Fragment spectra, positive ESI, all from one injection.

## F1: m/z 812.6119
184.0496   1.000
184.9906   0.110
752.5568   0.095 (C43H79NO7P+ (loss of C3H8O))
631.6481   0.094
528.2669   0.088
627.5593   0.054
793.6851   0.048
753.6352   0.041
186.0515   0.033
649.6912   0.033
632.6679   0.030
463.1959   0.028
769.5870   0.023
630.6921   0.023
508.3698   0.022
Annotation: Best ion formula, uncertain: C46H87NO8P+. This scan alone may not settle the call. Retention 1257 s.

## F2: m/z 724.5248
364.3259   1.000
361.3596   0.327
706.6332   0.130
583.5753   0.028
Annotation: Tentatively the lipid PE 36:3 (C41H76NO8P, [M+H-H2O]+). This scan alone may not settle the call. Retention 1199 s.

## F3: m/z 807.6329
184.0364   1.000 (C4H11NO5P+)
747.5607   0.285
789.6539   0.228
748.5339   0.174
623.5517   0.040
624.5720   0.028
Annotation: Probably SM 42:5;O2, C47H87N2O6P, as [M+H]+. This scan alone may not settle the call. Retention 1185 s.

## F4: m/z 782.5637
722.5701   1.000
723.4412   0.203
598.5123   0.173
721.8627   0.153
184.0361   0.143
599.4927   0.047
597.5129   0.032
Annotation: Best ion formula, uncertain: C44H81NO8P+. This scan alone may not settle the call. Retention 1134 s.

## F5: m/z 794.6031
735.5652   1.000 (C44H80O6P+ (loss of C2H5NO))
734.6835   0.647
184.0261   0.327
653.5999   0.209 (C41H82O3P+ (loss of C5H3NO4))
611.5807   0.044
526.3433   0.037
610.5624   0.026
750.5419   0.022
652.7681   0.021
Annotation: Best ion formula, uncertain: C46H85NO7P+. This scan alone may not settle the call. Retention 1287 s.

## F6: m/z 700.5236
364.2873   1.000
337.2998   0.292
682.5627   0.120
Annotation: Best ion formula, uncertain: C39H75NO7P+. This scan alone may not settle the call. Retention 1218 s.

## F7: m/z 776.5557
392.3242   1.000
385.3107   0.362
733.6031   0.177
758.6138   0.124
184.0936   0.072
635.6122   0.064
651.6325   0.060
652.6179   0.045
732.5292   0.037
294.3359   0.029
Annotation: Best ion formula, uncertain: C45H79NO7P+. This scan alone may not settle the call. Retention 1288 s.

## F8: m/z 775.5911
146.9819   1.000
592.5295   0.659 (C37H70NO4+ (loss of C5H14NO4P))
570.5472   0.466
716.5219   0.185 (C39H75NO8P+ (loss of C3H9N))
593.5331   0.167
571.5508   0.121
775.5953   0.064 (C42H84N2O8P+ (precursor))
474.2972   0.062 (C24H45NO6P+)
184.0735   0.058 (C5H15NO4P+)
717.5257   0.053
272.2967   0.026
225.2215   0.023
Annotation: Best ion formula, uncertain: C42H84N2O8P+. This scan alone may not settle the call. Retention 1151 s.

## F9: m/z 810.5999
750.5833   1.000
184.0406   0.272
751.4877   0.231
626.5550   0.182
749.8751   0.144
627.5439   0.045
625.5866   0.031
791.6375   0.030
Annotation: Best ion formula, uncertain: C46H85NO8P+. Retention 1241 s.

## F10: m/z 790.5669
731.4971   1.000 (C41H73NaO7P+ (loss of C3H9N))
607.5056   0.703
146.9817   0.490 (C2H5NaO4P+)
585.5231   0.258
732.5013   0.087
790.5710   0.071 (C44H82NNaO7P+ (precursor))
608.5087   0.055
184.0732   0.030
605.5518   0.029
Annotation: Ion C44H82NNaO7P+, likely [M+Na]+ of C44H82NO7P; structure open. Likely class: Glycerophospholipids. Retention 1190 s.

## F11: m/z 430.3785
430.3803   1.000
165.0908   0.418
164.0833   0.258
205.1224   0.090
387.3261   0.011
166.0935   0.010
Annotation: Formula candidates: C25H53NO2P+ 0.11. Retention 1174 s.

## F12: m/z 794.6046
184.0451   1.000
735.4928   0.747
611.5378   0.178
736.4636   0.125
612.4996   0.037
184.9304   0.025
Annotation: Best ion formula, uncertain: C46H85NO7P+. This scan alone may not settle the call. Retention 1188 s.

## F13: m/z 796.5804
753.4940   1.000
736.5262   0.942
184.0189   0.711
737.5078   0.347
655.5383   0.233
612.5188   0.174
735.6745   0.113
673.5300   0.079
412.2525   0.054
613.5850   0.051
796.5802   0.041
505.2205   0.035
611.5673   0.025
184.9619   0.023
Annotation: Best ion formula, uncertain: C45H83NO8P+. This scan alone may not settle the call. Some main peaks are unassigned, so the spectrum may be mixed. Retention 1180 s.

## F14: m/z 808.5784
625.5157   1.000
749.5087   0.652 (C41H75NaO8P+ (loss of C3H9N))
146.9817   0.598 (C2H5NaO4P+)
808.5825   0.423 (C44H84NNaO8P+ (precursor))
603.5343   0.304
184.0732   0.118
626.5205   0.091
750.5139   0.062
465.2378   0.034
604.5375   0.028
Annotation: The ion is C44H84NNaO8P+. Likely class: Glycerophospholipids. Retention 1239 s.

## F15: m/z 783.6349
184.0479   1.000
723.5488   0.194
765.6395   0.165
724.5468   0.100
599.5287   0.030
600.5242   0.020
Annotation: Best ion formula, uncertain: C45H88N2O6P+. This scan alone may not settle the call. Retention 1231 s.

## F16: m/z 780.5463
146.9818   1.000 (C2H5NaO4P+)
597.4853   0.872
575.5032   0.432
721.4783   0.255 (C39H71NaO8P+ (loss of C3H9N))
598.4892   0.231
184.0734   0.201
576.5067   0.113
780.5515   0.089 (C42H80NNaO8P+ (precursor))
722.4824   0.070
465.2381   0.062 (C23H39NaO6P+)
Annotation: Tentatively the lipid PC 34:2 (C42H80NO8P, [M+Na]+). Retention 1133 s.

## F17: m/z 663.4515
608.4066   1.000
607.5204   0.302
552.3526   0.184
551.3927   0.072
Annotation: The ion is C42H64O4P+. This scan alone may not settle the call. Some main peaks are unassigned, so the spectrum may be mixed. Retention 1255 s.

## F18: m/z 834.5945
146.9818   1.000 (C2H5NaO4P+)
651.5320   0.819
652.5354   0.412 (C37H76NNaO4P+ (loss of C9H10O4))
629.5499   0.335
630.5538   0.171
775.5240   0.158 (C43H77NaO8P+ (loss of C3H9N))
184.0733   0.158
776.5282   0.085
491.2531   0.064 (C25H41NaO6P+)
834.5902   0.040 (C46H86NNaO8P+ (precursor))
469.2697   0.031
Annotation: Best ion formula, uncertain: C46H86NNaO8P+. Retention 1269 s.

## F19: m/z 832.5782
649.5148   1.000
146.9816   0.398 (C2H5NaO4P+)
773.5062   0.164 (C43H75NaO8P+ (loss of C3H9N))
627.5339   0.154
341.3046   0.077 (C21H41O3+)
489.2367   0.043 (C25H39NaO6P+)
832.5803   0.040 (C46H84NNaO8P+ (precursor))
Annotation: Tentatively the lipid PC 38:4 (C46H84NO8P, [M+Na]+). Retention 1236 s.

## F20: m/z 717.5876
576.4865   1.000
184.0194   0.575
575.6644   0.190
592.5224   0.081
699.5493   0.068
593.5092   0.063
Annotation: Probably SM 35:1;O2, C40H81N2O6P, as [M+H]+. This scan alone may not settle the call. Retention 1154 s.

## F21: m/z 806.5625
623.5000   1.000
146.9816   0.581 (C2H5NaO4P+)
747.4923   0.552 (C41H73NaO8P+ (loss of C3H9N))
806.5663   0.333 (C44H82NNaO8P+ (precursor))
601.5180   0.279
624.5035   0.076
748.4954   0.043
465.2371   0.029
602.5217   0.020
Annotation: Best ion formula, uncertain: C44H82NNaO8P+. Likely class: Glycerophospholipids. Retention 1137 s.

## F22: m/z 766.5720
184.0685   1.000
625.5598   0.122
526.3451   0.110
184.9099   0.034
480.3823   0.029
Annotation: The ion is C44H81NO7P+. Some main peaks are unassigned, so the spectrum may be mixed. Retention 1165 s.

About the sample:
Species: Homo sapiens
MS platform: LTQ Velos ETD
Method: LC-MS/MS lipidomics positive mode
Material: blood plasma
Clinical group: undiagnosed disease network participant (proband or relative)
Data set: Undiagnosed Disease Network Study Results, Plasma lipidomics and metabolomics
